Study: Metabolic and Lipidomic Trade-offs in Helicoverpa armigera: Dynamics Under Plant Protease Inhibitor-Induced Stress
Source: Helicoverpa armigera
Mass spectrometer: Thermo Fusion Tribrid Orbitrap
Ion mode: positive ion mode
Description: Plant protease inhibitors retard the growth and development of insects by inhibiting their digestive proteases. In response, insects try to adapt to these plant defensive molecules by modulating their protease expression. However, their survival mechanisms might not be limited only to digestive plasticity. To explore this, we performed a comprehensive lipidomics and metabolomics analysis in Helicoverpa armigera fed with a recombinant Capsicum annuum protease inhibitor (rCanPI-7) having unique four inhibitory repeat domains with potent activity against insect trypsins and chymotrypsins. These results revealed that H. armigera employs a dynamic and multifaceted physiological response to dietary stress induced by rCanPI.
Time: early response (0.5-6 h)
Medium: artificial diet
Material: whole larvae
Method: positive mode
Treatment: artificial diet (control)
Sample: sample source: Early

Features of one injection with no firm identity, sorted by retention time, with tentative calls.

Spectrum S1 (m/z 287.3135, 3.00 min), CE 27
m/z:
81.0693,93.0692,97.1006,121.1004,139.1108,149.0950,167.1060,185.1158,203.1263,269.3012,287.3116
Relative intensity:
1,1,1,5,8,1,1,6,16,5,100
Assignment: Best ion formula, uncertain: C18H40NO+. What was isolated is the M+1 isotope of that ion.

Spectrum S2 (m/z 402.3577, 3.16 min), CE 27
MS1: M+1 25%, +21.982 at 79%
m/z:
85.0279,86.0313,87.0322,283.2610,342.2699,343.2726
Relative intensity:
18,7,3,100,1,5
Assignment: Best ion formula, uncertain: C23H48NO4+.
Peak assignments: m/z 85.0279 C4H5O2+; m/z 283.2610 C18H35O2+

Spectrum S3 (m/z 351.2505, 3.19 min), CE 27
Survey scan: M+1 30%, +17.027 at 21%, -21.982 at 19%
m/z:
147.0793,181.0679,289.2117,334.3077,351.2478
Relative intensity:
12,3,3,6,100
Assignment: Best ion formula, uncertain: C19H36NaO4+.
Chance of each structure for C19H36O4 [M+Na]+: 2-octanoyloxypropyl octanoate, CCCCCCCC(=O)OCC(C)OC(=O)CCCCCCC: 0.21; other: 0.79
Peak assignments: m/z 147.0793 C10H11O+; m/z 289.2117 C17H30NaO2+; m/z 351.2478 C19H36NaO4+ (precursor)

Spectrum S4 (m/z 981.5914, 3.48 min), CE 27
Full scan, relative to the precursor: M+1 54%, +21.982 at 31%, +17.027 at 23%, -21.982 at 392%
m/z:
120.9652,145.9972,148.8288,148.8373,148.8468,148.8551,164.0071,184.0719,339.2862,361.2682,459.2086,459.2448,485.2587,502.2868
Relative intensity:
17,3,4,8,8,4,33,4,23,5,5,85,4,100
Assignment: Likely the lipid LPE 18:1 (C23H46NO7P, [2M+Na]+). Another ion of the same compound would help confirm this.
Peak assignments: m/z 164.0071 C2H8NNaO4P+; m/z 502.2868 C23H46NNaO7P+

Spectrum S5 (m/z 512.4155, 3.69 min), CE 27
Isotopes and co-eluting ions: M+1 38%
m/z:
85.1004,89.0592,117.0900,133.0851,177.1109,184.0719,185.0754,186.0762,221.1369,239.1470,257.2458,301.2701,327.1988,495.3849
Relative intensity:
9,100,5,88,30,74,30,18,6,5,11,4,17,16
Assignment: Precursor loses NH3 to 495.3849. Low-mass fragments fit 133.0851 C6H13O3+, 117.0900 C6H13O2+, 89.0592 C4H9O2+, 85.1004 C6H13+. No formula scored well. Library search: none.

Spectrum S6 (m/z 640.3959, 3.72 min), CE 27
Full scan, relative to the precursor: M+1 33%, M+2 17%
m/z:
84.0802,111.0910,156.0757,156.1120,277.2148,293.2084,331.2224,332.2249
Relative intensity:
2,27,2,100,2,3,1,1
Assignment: Low-mass fragments fit 156.1120 C7H14N3O+, 111.0910 C6H11N2+. Ranked ion formulas (unconfirmed): C36H54N3O7+ (95% of fragment height). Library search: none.

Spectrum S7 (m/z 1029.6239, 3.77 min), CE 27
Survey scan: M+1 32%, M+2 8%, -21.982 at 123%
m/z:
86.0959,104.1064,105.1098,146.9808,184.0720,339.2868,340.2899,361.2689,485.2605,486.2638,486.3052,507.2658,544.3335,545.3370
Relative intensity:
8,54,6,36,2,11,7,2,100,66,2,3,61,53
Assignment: Low-mass fragments fit 104.1064 C5H14NO+, 86.0959 C5H12N+. No formula scored well. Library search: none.

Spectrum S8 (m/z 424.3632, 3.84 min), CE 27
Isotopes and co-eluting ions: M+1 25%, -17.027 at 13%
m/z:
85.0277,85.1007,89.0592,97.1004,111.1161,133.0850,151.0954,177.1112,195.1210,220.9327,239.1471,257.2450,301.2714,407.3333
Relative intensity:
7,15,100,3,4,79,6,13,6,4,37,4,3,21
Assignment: Likely Laureth-5, CCCCCCCCCCCCOCCOCCOCCOCCOCCO or a close isomer (C22H46O6, [M+NH4]+). Likely class: Organooxygen compounds.
Chance of each structure for C22H46O6 [M+NH4]+: Laureth-5, CCCCCCCCCCCCOCCOCCOCCOCCOCCO: 0.81; other: 0.19
Peak assignments: m/z 85.0277 C4H5O2+; m/z 85.1007 C6H13+; m/z 151.0954 C6H15O4+; m/z 195.1210 C8H19O5+; m/z 239.1471 C10H23O6+; m/z 407.3333 C22H47O6+

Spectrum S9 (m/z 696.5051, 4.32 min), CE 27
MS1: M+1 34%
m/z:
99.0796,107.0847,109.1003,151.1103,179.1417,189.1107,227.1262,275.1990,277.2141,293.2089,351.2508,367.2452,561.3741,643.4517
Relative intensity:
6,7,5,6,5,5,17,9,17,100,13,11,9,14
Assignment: Ranked ion formulas (unconfirmed): C39H70NO9+ (92% of fragment height). The first would be C39H69NO9 as [M+H]+. Assuming C39H70NO9+: fragment formulas: 643.4517 C39H63O7+, 367.2452 C21H35O5+, 351.2508 C21H35O4+, 293.2089 C18H29O3+, 277.2141 C18H29O2+, 275.1990 C18H27O2+, 227.1262 C12H19O4+, 189.1107 C9H17O4+, 179.1417 C12H19O+, 151.1103 C10H15O+, 109.1003 C8H13+, 107.0847 C8H11+, 99.0796 C6H11O+. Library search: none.

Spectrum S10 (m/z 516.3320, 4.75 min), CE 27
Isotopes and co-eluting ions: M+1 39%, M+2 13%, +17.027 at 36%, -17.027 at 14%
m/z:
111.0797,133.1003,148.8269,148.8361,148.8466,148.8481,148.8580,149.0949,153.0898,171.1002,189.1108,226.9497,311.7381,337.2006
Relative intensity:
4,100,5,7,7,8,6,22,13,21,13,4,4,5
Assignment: Ranked ion formulas (unconfirmed): C30H46NO6+ (56% of fragment height). Assuming C30H46NO6+: assigned ions: 189.1108 C9H17O4+, 171.1002 C9H15O3+, 153.0898 C9H13O2+, 149.0949 C10H13O+, 133.1003 C10H13+. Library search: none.

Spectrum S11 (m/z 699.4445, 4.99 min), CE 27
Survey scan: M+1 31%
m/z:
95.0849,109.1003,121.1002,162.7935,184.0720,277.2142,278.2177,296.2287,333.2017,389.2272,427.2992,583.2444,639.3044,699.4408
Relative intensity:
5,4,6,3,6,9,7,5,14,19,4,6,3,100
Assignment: Low-mass fragments fit 121.1002 C9H13+, 109.1003 C8H13+, 95.0849 C7H11+. No formula scored well. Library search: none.

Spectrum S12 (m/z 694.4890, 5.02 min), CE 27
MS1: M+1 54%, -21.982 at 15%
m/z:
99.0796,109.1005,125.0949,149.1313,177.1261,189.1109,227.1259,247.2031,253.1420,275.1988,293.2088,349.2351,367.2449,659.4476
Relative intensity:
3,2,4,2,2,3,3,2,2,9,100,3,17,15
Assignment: Ion C39H68NO9+, likely [M+NH4]+ of C39H64O9; structure open.
Peak assignments: m/z 275.1988 C18H27O2+; m/z 293.2088 C18H29O3+; m/z 367.2449 C21H35O5+; m/z 659.4476 C39H63O8+

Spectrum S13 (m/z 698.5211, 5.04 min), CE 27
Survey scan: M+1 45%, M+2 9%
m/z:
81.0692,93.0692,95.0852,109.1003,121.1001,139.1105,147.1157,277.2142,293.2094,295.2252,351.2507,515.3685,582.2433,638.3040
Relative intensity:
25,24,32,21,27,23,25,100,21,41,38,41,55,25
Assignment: Low-mass fragments fit 147.1157 C11H15+, 139.1105 C9H15O+, 121.1001 C9H13+, 109.1003 C8H13+, 95.0852 C7H11+, 93.0692 C7H9+, 81.0692 C6H9+. No formula scored well. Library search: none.

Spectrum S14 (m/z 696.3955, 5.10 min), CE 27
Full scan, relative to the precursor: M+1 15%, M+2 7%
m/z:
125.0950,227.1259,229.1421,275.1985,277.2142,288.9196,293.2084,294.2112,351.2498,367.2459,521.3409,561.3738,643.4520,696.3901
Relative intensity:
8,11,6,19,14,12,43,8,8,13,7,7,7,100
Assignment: Low-mass fragments fit 125.0950 C8H13O+. No formula scored well. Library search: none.

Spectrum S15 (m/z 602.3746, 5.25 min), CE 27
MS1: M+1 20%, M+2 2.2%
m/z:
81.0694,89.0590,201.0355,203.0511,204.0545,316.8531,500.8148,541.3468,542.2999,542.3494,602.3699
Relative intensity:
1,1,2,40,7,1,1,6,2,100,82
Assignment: Best ion formula, uncertain: C33H54NaO8+. What was isolated is the M+1 isotope of that ion.

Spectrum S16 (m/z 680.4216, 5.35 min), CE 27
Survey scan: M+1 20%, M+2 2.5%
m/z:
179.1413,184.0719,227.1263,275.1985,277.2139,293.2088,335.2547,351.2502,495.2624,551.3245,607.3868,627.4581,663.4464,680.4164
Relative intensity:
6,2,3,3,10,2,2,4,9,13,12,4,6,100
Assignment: No formula scored well. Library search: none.

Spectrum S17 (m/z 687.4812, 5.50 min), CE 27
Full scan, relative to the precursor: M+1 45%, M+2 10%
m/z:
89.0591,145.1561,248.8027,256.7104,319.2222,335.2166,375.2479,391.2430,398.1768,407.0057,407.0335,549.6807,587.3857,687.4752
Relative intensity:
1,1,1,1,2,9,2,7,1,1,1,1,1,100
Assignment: Best ion formula, uncertain: C39H68NaO8+.
Peak assignments: m/z 319.2222 C18H32NaO3+; m/z 335.2166 C18H32NaO4+; m/z 375.2479 C21H36NaO4+; m/z 391.2430 C21H36NaO5+; m/z 687.4752 C39H68NaO8+ (precursor)

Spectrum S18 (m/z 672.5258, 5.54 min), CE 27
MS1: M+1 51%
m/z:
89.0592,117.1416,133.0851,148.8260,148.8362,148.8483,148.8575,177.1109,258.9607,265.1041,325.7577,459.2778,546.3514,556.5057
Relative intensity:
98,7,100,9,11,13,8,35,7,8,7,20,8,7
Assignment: Ion C34H74NO11+, likely [M+NH4]+ of C34H70O11; structure open. Likely class: Organooxygen compounds. A better scan would help confirm this.
Chance of each structure for C34H70O11 [M+NH4]+: CCCCCCCCCCCCCCOCCOCCOCCOCCOCCOCCOCCOCCOCCOCCO: 0.25; CCCCCCCCCCCCC(C)OCCOCCOCCOCCOCCOCCOCCOCCOCCOCCO (in silico): 0.05; other: 0.70
Peak assignments: m/z 89.0592 C4H9O2+; m/z 133.0851 C6H13O3+; m/z 177.1109 C8H17O4+; m/z 459.2778 C20H43O11+

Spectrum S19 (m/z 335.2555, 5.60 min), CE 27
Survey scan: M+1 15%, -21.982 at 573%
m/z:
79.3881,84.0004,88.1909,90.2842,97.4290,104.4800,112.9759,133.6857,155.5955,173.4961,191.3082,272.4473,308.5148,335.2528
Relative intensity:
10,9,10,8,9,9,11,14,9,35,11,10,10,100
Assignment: Ion formula C19H36NaO3+; adduct and structure open. Another ion of the same compound would help confirm this.

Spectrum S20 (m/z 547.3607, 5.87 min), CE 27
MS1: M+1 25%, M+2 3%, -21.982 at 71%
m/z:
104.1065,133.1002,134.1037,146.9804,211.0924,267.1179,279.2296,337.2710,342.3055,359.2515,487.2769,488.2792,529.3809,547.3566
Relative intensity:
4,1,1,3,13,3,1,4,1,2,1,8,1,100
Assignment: Best ion formula, uncertain: C30H52NaO7+.
Peak assignments: m/z 133.1002 C10H13+; m/z 211.0924 C9H16NaO4+; m/z 267.1179 C12H20NaO5+; m/z 279.2296 C18H31O2+; m/z 337.2710 C21H37O3+; m/z 547.3566 C30H52NaO7+ (precursor)

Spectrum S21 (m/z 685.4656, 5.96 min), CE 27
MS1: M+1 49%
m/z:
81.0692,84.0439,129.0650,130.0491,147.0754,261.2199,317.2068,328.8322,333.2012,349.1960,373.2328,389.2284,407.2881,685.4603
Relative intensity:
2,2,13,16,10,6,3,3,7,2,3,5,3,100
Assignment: Low-mass fragments fit 147.0754 C5H11N2O3+, 130.0491 C5H8NO3+, 129.0650 C5H9N2O2+, 84.0439 C4H6NO+, 81.0692 C6H9+. No formula scored well. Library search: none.

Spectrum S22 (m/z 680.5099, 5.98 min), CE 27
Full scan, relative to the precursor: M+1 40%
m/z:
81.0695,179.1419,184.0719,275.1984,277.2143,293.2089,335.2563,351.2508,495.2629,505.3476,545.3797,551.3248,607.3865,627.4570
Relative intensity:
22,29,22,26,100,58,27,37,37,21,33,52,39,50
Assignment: Low-mass fragments fit 81.0695 C6H9+. No formula scored well. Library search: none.

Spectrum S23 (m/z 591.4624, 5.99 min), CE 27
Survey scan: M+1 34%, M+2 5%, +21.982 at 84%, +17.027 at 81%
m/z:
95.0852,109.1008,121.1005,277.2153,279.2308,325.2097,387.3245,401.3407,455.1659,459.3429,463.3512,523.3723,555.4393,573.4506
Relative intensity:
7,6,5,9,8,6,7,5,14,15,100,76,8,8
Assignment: Best ion formula, uncertain: C36H63O6+. Another ion of the same compound would help confirm this. Much of the strong signal is not assigned to this ion.

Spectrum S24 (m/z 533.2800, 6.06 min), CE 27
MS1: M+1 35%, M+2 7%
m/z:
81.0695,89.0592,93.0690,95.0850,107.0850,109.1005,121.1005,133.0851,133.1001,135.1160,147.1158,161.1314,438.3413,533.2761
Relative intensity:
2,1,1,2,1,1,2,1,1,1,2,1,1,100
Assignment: Low-mass fragments fit 161.1314 C12H17+, 147.1158 C11H15+, 135.1160 C10H15+, 133.1001 C10H13+, 133.0851 C6H13O3+, 121.1005 C9H13+, 109.1005 C8H13+, 107.0850 C8H11+, 95.0850 C7H11+, 93.0690 C7H9+, 89.0592 C4H9O2+, 81.0695 C6H9+. No formula scored well. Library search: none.

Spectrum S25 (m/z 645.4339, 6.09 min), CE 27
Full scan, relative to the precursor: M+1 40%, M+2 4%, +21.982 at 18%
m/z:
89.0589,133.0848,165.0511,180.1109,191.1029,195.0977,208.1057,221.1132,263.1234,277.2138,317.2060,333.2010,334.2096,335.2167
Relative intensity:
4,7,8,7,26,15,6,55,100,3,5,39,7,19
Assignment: Best ion formula, uncertain: C36H62NaO8+. Another ion of the same compound would help confirm this.
Peak assignments: m/z 165.0511 C7H10NaO3+; m/z 191.1029 C10H16NaO2+; m/z 195.0977 C9H16NaO3+; m/z 221.1132 C11H18NaO3+; m/z 263.1234 C13H20NaO4+; m/z 317.2060 C18H30NaO3+; m/z 333.2010 C18H30NaO4+; m/z 335.2167 C18H32NaO4+

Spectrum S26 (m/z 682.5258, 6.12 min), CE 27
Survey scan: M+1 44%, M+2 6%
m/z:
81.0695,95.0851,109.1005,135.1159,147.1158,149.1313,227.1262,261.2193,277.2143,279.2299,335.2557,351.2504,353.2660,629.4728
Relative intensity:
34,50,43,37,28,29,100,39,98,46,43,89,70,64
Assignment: Best ion formula, uncertain: C39H72NO8+.
Peak assignments: m/z 81.0695 C6H9+; m/z 95.0851 C7H11+; m/z 109.1005 C8H13+; m/z 135.1159 C10H15+; m/z 147.1158 C11H15+; m/z 149.1313 C11H17+; m/z 227.1262 C12H19O4+; m/z 261.2193 C18H29O+; m/z 277.2143 C18H29O2+; m/z 279.2299 C18H31O2+; m/z 335.2557 C21H35O3+; m/z 351.2504 C21H35O4+; m/z 353.2660 C21H37O4+; m/z 629.4728 C39H65O6+

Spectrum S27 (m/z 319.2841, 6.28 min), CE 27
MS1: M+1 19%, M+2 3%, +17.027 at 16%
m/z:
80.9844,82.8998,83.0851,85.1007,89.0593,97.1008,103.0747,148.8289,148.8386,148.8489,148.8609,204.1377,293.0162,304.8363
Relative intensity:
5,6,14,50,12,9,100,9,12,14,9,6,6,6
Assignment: [M+H]+ of C18H38O4; a weak lead is Triethylene Glycol Monododecyl Ether, CCCCCCCCCCCCOCCOCCOCCO or something close to it. This spectrum alone may not be enough to confirm it.
Chance of each structure for C18H38O4 [M+H]+: Triethylene Glycol Monododecyl Ether, CCCCCCCCCCCCOCCOCCOCCO: 0.36; other: 0.64
Peak assignments: m/z 83.0851 C6H11+; m/z 85.1007 C6H13+; m/z 97.1008 C7H13+; m/z 103.0747 C5H11O2+

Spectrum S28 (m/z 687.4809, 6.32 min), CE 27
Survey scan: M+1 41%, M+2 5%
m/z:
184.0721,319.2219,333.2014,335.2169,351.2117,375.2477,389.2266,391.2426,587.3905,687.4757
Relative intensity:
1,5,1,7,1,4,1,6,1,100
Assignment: Best ion formula, uncertain: C39H68NaO8+.
Peak assignments: m/z 319.2219 C18H32NaO3+; m/z 333.2014 C18H30NaO4+; m/z 335.2169 C18H32NaO4+; m/z 351.2117 C18H32NaO5+; m/z 375.2477 C21H36NaO4+; m/z 389.2266 C21H34NaO5+; m/z 391.2426 C21H36NaO5+; m/z 587.3905 C33H56NaO7+; m/z 687.4757 C39H68NaO8+ (precursor)

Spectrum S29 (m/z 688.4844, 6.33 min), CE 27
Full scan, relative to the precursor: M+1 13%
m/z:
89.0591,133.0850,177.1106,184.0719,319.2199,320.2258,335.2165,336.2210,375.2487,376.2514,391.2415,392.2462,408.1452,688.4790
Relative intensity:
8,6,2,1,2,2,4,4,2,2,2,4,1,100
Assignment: Low-mass fragments fit 133.0850 C6H13O3+, 89.0591 C4H9O2+. No formula scored well. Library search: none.
